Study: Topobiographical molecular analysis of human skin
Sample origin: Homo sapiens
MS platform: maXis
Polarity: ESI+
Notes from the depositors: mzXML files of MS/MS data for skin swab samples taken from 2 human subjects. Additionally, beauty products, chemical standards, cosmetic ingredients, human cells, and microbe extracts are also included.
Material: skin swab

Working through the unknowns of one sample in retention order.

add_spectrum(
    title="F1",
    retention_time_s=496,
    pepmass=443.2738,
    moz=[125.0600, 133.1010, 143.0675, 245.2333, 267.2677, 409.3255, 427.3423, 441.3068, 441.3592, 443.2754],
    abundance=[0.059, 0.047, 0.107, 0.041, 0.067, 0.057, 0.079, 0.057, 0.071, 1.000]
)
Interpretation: The ion is C25H40NaO5+. This ion alone may not settle the call.

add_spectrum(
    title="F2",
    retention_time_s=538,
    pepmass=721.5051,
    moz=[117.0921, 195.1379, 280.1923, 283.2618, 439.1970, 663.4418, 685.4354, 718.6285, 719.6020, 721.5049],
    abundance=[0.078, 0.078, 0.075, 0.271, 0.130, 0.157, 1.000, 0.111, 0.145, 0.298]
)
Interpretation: Tentative composition C44H70N2O4P+. This ion alone may not settle the call.

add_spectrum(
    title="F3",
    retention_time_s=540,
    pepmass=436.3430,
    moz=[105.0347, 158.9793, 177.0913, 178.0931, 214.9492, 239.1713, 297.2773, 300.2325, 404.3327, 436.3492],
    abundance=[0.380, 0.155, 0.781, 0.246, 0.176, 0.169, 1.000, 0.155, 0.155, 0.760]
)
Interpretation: Tentative composition C26H46NO4+.

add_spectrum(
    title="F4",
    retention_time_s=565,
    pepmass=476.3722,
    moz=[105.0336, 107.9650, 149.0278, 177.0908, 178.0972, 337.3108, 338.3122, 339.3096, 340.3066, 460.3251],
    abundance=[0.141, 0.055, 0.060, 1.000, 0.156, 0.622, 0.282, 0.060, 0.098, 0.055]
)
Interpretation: Tentative composition C29H50NO4+.
Peak assignments: 105.0336 C7H5O+ | 177.0908 C11H13O2+ | 337.3108 C22H41O2+
